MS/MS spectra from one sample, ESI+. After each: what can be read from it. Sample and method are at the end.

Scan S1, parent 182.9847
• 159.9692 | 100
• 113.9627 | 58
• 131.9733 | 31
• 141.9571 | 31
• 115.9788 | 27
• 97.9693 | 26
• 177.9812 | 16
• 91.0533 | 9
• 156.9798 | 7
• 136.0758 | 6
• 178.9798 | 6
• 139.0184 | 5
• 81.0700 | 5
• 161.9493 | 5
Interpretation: Likely inorganic or metal-containing ion. (p = 0.80). Eluted at 45 s.

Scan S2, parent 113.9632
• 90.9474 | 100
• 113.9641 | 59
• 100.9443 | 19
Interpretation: Probably not a sample metabolite as such: iron adduct ion, FeC2H4NO+. A better scan would help confirm this. (p = 0.95). Eluted at 46 s.

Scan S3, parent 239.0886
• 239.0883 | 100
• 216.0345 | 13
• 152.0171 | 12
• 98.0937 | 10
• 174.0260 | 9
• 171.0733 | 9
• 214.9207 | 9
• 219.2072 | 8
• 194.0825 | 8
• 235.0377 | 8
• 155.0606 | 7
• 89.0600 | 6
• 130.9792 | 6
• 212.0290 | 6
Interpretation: Ion formula probably C10H16NaO5+. This ion alone may not settle the call. Eluted at 49 s.

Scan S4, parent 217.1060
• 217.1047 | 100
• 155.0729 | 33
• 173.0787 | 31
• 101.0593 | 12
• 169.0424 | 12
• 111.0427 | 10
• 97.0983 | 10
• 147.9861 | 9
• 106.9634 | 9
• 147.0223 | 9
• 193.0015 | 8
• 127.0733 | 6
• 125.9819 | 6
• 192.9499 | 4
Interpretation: Ion formula probably C9H14N4NaO+. Eluted at 50 s.

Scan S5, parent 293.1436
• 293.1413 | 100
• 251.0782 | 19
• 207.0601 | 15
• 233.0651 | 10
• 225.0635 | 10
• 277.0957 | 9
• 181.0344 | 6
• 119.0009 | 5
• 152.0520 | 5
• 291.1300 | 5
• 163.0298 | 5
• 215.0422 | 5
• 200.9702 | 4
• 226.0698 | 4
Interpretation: Unassigned. Eluted at 51 s.

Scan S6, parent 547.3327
• 133.0856 | 100 (C6H13O3+ (piece *CCOCCOCCO))
• 89.0594 | 86 (C4H9O2+ (piece *CCOCCO))
• 177.1128 | 36
• 547.3307 | 14 (precursor)
• 221.1384 | 11 (C10H21O5+ (piece *CCOCCOCCOCCOCCO))
• 87.0442 | 7 (C4H7O2+)
• 131.0691 | 6 (C6H11O3+)
• 134.0871 | 5
• 175.0952 | 5 (C8H15O4+)
• 265.1659 | 5
• 90.0644 | 4
• 107.0691 | 4
• 239.1487 | 3
• 283.1747 | 3
Interpretation: [M+H]+ of C24H50O13, probably dodecaethylene glycol, OCCOCCOCCOCCOCCOCCOCCOCCOCCOCCOCCOCCO. (p = 0.70). Eluted at 52 s.
Chance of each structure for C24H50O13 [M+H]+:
dodecaethylene glycol, OCCOCCOCCOCCOCCOCCOCCOCCOCCOCCOCCOCCO: 0.70
none of these: 0.30

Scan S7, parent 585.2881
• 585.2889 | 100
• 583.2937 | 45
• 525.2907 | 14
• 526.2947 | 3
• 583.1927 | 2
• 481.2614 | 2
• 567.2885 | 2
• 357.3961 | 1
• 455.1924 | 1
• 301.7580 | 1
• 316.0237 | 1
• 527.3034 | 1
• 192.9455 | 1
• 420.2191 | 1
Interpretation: Composition C24H50KO13+; not identified further. This ion alone may not settle the call. Eluted at 52 s.

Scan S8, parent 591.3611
• 89.0603 | 100 (C4H9O2+ (piece *CCOCCO))
• 133.0855 | 79 (C6H13O3+ (piece *CCOCCOCCO))
• 177.1108 | 69 (C8H17O4+ (piece *CCOCCOCCOCCO))
• 547.3306 | 33 (C24H51O13+ loss of C2H4O)
• 588.2899 | 14
• 175.0944 | 10
• 131.0725 | 10
• 223.1495 | 9
• 591.3624 | 8 (precursor)
• 371.2198 | 8
• 522.8706 | 8
• 548.3402 | 8
• 222.1411 | 7
• 309.1913 | 7 (C14H29O7+ (piece *CCOCCOCCOCCOCCOCCOCCO))
Interpretation: [M+H]+ of C26H54O14, probably HO-PEG13-OH, OCCOCCOCCOCCOCCOCCOCCOCCOCCOCCOCCOCCOCCO. A better scan would help confirm this. (p = 0.76). Eluted at 52 s.
Chance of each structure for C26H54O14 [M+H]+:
HO-PEG13-OH, OCCOCCOCCOCCOCCOCCOCCOCCOCCOCCOCCOCCOCCO: 0.76
none of these: 0.24

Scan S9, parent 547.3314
• 133.0853 | 100 (C6H13O3+ (piece *CCOCCOCCO))
• 89.0593 | 91 (C4H9O2+ (piece *CCOCCO))
• 177.1115 | 52 (C8H17O4+ (piece *CCOCCOCCOCCO))
• 547.3319 | 17 (precursor)
• 87.0436 | 10 (C4H7O2+)
• 134.0894 | 8
• 221.1391 | 7
• 131.0708 | 5 (C6H11O3+)
• 175.0960 | 4 (C8H15O4+)
• 90.0623 | 4
• 265.1638 | 4
• 178.1148 | 3
• 327.2020 | 3
• 283.1740 | 3
Interpretation: [M+H]+ of C24H50O13, probably dodecaethylene glycol, OCCOCCOCCOCCOCCOCCOCCOCCOCCOCCOCCOCCO. (p = 0.71). Eluted at 53 s.
Chance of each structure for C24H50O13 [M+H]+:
dodecaethylene glycol, OCCOCCOCCOCCOCCOCCOCCOCCOCCOCCOCCOCCO: 0.71
none of these: 0.29

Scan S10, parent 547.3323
• 133.0855 | 100 (C6H13O3+ (piece *CCOCCOCCO))
• 89.0592 | 93 (C4H9O2+ (piece *CCOCCO))
• 177.1114 | 54 (C8H17O4+ (piece *CCOCCOCCOCCO))
• 547.3300 | 15 (precursor)
• 221.1367 | 10 (C10H21O5+ (piece *CCOCCOCCOCCOCCO))
• 87.0437 | 7 (C4H7O2+)
• 131.0707 | 5 (C6H11O3+)
• 134.0894 | 5
• 175.0948 | 5
• 107.0689 | 4
• 90.0624 | 4
• 178.1156 | 4
• 327.1996 | 3
• 309.1914 | 3
Interpretation: [M+H]+ of C24H50O13, probably dodecaethylene glycol, OCCOCCOCCOCCOCCOCCOCCOCCOCCOCCOCCOCCO. Likely class: Organooxygen compounds. (p = 0.71). Eluted at 54 s.
Chance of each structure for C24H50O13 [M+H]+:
dodecaethylene glycol, OCCOCCOCCOCCOCCOCCOCCOCCOCCOCCOCCOCCO: 0.71
none of these: 0.29

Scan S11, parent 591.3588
• 133.0847 | 100 (C6H13O3+ (piece *CCOCCOCCO))
• 89.0590 | 82 (C4H9O2+ (piece *CCOCCO))
• 177.1122 | 50 (C8H17O4+ (piece *CCOCCOCCOCCO))
• 547.3303 | 27 (C24H51O13+ loss of C2H4O)
• 591.3532 | 16 (precursor)
• 588.2875 | 15
• 175.0959 | 13 (C8H15O4+)
• 548.3310 | 9
• 131.0690 | 9 (C6H11O3+)
• 265.1667 | 8
• 309.1836 | 7 (C21H25O2+)
• 503.3136 | 7
• 134.0897 | 7
• 221.1396 | 7
Interpretation: [M+H]+ of C26H54O14, probably HO-PEG13-OH, OCCOCCOCCOCCOCCOCCOCCOCCOCCOCCOCCOCCOCCO. A better scan would help confirm this. (p = 0.78). Eluted at 55 s.
Chance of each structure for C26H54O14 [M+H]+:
HO-PEG13-OH, OCCOCCOCCOCCOCCOCCOCCOCCOCCOCCOCCOCCOCCO: 0.78
none of these: 0.22

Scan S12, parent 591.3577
• 133.0847 | 100 (C6H13O3+ (piece *CCOCCOCCO))
• 89.0588 | 63 (C4H9O2+ (piece *CCOCCO))
• 547.3337 | 30
• 177.1121 | 25 (C8H17O4+ (piece *CCOCCOCCOCCO))
• 221.1348 | 12
• 134.0873 | 9
• 87.0431 | 9 (C4H7O2+)
• 591.3593 | 9 (precursor)
• 588.2858 | 7
• 548.3286 | 7
• 131.0719 | 5
• 175.1025 | 5
• 309.1896 | 5 (C14H29O7+ (piece *CCOCCOCCOCCOCCOCCOCCO))
• 589.2949 | 4
Interpretation: [M+H]+ of C26H54O14, probably HO-PEG13-OH, OCCOCCOCCOCCOCCOCCOCCOCCOCCOCCOCCOCCOCCO. A better scan would help confirm this. (p = 0.78). Eluted at 56 s.
Chance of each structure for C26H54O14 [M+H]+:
HO-PEG13-OH, OCCOCCOCCOCCOCCOCCOCCOCCOCCOCCOCCOCCOCCO: 0.78
none of these: 0.22

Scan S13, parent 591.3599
• 89.0598 | 100 (C4H9O2+ (piece *CCOCCO))
• 133.0844 | 94
• 177.1114 | 50 (C8H17O4+ (piece *CCOCCOCCOCCO))
• 265.1641 | 19 (C12H25O6+ (piece *CCOCCOCCOCCOCCOCCO))
• 547.3285 | 18 (C24H51O13+ loss of C2H4O)
• 221.1398 | 15
• 178.1135 | 12
• 591.3524 | 12 (precursor)
• 588.2961 | 11
• 107.0679 | 11
• 283.1763 | 10
• 87.0435 | 8 (C4H7O2+)
• 353.2127 | 7
• 134.0869 | 6
Interpretation: [M+H]+ of C26H54O14, probably HO-PEG13-OH, OCCOCCOCCOCCOCCOCCOCCOCCOCCOCCOCCOCCOCCO. Likely class: Organooxygen compounds. A better scan would help confirm this. (p = 0.78). Eluted at 56 s.
Chance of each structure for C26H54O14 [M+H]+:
HO-PEG13-OH, OCCOCCOCCOCCOCCOCCOCCOCCOCCOCCOCCOCCOCCO: 0.78
none of these: 0.22

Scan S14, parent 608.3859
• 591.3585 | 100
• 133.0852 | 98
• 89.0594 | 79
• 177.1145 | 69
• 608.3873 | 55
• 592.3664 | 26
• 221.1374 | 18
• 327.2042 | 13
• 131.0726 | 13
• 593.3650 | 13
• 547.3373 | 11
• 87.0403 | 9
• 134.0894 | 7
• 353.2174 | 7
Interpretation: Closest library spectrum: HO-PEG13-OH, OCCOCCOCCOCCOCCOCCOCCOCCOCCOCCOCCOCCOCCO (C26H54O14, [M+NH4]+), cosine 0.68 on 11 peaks; too weak to name it. Losses from the precursor: NH3 to 591.3585. By mass alone: 89.0594 C4H9O2+. Eluted at 57 s.

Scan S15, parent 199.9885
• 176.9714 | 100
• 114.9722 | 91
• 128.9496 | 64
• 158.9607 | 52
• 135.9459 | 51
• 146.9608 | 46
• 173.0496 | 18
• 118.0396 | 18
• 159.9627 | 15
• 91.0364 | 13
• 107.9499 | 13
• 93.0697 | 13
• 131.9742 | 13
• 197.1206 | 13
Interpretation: Likely inorganic or metal-containing ion. (p = 0.80). Eluted at 58 s.

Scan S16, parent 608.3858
• 89.0603 | 100 (C4H9O2+ (piece *CCOCCO))
• 591.3621 | 85
• 608.3810 | 69 (precursor)
• 133.0851 | 34 (C6H13O3+ (piece *CCOCCOCCO))
• 177.1112 | 29 (C8H17O4+ (piece *CCOCCOCCOCCO))
• 265.1627 | 22 (C12H25O6+ (piece *CCOCCOCCOCCOCCOCCO))
• 592.3699 | 18
• 605.2776 | 14
• 87.0427 | 13
• 327.1988 | 11 (C14H31O8+ (piece *OCCOCCOCCOCCOCCOCCOCCO))
• 309.2028 | 10
• 131.0700 | 10 (C6H11O3+)
• 107.0697 | 10 (C4H11O3+ (piece *OCCOCCO))
• 221.1438 | 10
Interpretation: HO-PEG13-OH, OCCOCCOCCOCCOCCOCCOCCOCCOCCOCCOCCOCCOCCO; C26H54O14, [M+NH4]+. No standard was run. A better scan would help confirm this. (p = 0.93). Eluted at 60 s.
Chance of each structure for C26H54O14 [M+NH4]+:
HO-PEG13-OH, OCCOCCOCCOCCOCCOCCOCCOCCOCCOCCOCCOCCOCCO: 0.93
none of these: 0.07

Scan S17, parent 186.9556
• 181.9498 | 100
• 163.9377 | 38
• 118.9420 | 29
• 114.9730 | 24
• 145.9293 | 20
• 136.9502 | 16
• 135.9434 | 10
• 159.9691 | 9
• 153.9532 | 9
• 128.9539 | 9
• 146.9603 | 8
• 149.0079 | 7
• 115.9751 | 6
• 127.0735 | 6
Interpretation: Likely inorganic or metal-containing ion. (p = 0.80). Eluted at 63 s.

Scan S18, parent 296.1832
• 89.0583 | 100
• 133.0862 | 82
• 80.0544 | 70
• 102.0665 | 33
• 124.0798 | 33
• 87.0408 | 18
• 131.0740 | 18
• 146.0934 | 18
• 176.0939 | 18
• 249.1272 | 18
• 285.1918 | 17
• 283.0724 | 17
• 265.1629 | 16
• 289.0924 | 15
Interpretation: By mass alone: 133.0862 C6H13O3+. Eluted at 65 s.

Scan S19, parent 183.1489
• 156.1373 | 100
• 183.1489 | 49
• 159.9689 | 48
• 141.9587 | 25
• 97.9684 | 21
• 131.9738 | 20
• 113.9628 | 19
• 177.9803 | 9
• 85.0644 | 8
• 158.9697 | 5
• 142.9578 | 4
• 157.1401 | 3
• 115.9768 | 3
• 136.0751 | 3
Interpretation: Likely formula C10H18N2O ([M+H]+, ion C10H19N2O+). Eluted at 66 s.

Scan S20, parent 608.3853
• 591.3589 | 100 (C26H55O14+ loss of NH3)
• 133.0862 | 88 (C6H13O3+ (piece *CCOCCOCCO))
• 89.0595 | 83 (C4H9O2+ (piece *CCOCCO))
• 608.3856 | 82 (precursor)
• 177.1116 | 58 (C8H17O4+ (piece *CCOCCOCCOCCO))
• 592.3599 | 31
• 221.1380 | 26 (C10H21O5+ (piece *CCOCCOCCOCCOCCO))
• 87.0443 | 15 (C4H7O2+)
• 134.0886 | 10
• 131.0704 | 8 (C6H11O3+)
• 175.0955 | 7 (C8H15O4+)
• 265.1666 | 7
• 415.2587 | 7
• 309.1941 | 7
Interpretation: [M+NH4]+ of C26H54O14, probably HO-PEG13-OH, OCCOCCOCCOCCOCCOCCOCCOCCOCCOCCOCCOCCOCCO. Likely class: Organooxygen compounds. (p = 0.86). Eluted at 70 s.
Chance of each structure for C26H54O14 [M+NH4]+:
HO-PEG13-OH, OCCOCCOCCOCCOCCOCCOCCOCCOCCOCCOCCOCCOCCO: 0.86
none of these: 0.14

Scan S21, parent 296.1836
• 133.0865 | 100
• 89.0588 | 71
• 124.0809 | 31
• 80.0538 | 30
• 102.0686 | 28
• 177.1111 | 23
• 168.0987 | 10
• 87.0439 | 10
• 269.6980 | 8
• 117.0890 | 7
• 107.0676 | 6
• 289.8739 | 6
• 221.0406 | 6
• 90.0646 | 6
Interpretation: By mass alone: 89.0588 C4H9O2+, 87.0439 C4H7O2+. Eluted at 72 s.

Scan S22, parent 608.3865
• 591.3591 | 100 (C26H55O14+ loss of NH3)
• 133.0852 | 88 (C6H13O3+ (piece *CCOCCOCCO))
• 89.0591 | 65 (C4H9O2+ (piece *CCOCCO))
• 608.3851 | 62 (precursor)
• 177.1121 | 47 (C8H17O4+ (piece *CCOCCOCCOCCO))
• 221.1385 | 26 (C10H21O5+ (piece *CCOCCOCCOCCOCCO))
• 592.3615 | 20
• 265.1638 | 14 (C12H25O6+ (piece *CCOCCOCCOCCOCCOCCO))
• 309.1906 | 9 (C14H29O7+ (piece *CCOCCOCCOCCOCCOCCOCCO))
• 87.0446 | 9 (C4H7O2+)
• 593.3622 | 7
• 103.0386 | 6 (C4H7O3+)
• 371.2283 | 5
• 131.0690 | 5 (C6H11O3+)
Interpretation: [M+NH4]+ of C26H54O14, probably HO-PEG13-OH, OCCOCCOCCOCCOCCOCCOCCOCCOCCOCCOCCOCCOCCO. (p = 0.86). Eluted at 72 s.
Chance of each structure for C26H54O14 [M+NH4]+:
HO-PEG13-OH, OCCOCCOCCOCCOCCOCCOCCOCCOCCOCCOCCOCCOCCO: 0.86
none of these: 0.14

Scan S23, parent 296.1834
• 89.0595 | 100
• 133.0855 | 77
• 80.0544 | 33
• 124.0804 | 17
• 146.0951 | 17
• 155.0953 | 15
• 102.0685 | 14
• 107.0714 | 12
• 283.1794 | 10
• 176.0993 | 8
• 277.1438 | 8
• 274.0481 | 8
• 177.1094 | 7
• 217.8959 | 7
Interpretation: By mass alone: 133.0855 C6H13O3+, 89.0595 C4H9O2+. Eluted at 72 s.

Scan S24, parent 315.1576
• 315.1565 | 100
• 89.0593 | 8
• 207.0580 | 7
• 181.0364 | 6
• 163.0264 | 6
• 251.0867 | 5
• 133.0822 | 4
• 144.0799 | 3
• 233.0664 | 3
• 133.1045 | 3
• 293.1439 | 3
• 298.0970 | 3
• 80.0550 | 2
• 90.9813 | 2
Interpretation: By mass alone: 144.0799 C10H10N+, 89.0593 C4H9O2+. Eluted at 73 s.

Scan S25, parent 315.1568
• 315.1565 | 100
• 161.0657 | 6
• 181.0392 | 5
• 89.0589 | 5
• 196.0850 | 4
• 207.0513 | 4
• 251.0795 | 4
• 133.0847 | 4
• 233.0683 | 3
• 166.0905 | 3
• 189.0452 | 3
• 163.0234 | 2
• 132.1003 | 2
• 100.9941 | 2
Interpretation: By mass alone: 89.0589 C4H9O2+. Eluted at 74 s.

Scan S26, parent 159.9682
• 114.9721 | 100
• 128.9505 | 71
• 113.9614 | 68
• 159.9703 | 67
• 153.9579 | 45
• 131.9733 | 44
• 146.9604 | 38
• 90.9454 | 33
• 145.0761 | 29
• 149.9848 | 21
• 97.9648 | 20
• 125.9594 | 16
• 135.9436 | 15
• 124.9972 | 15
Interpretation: Likely inorganic or metal-containing ion. (p = 0.65). Eluted at 76 s.

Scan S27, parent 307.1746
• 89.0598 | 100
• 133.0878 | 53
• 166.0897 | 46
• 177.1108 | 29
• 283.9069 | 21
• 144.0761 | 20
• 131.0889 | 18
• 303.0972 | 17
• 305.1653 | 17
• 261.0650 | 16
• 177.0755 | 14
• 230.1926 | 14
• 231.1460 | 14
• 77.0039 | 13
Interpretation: By mass alone: 144.0761 C5H10N3O2+, 89.0598 C4H9O2+. Eluted at 77 s.

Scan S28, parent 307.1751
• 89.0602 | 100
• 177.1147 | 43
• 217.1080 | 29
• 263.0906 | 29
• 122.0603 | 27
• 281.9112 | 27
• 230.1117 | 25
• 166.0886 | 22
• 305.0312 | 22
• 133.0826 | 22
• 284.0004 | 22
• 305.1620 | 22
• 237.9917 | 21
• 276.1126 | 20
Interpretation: By mass alone: 122.0603 C7H8NO+, 89.0602 C4H9O2+. Eluted at 77 s.

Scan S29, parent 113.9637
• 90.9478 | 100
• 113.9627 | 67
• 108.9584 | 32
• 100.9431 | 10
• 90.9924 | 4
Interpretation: Probably not a sample metabolite as such: iron adduct ion, FeC2H4NO+. (p = 0.97). Eluted at 80 s.

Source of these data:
Organism: Homo sapiens
Instrument: maXis
Run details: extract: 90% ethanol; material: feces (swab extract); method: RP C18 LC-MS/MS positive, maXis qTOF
Title: AMG 500 antibiotics 09222016
Keywords: Fecal, American Gut, antibiotic
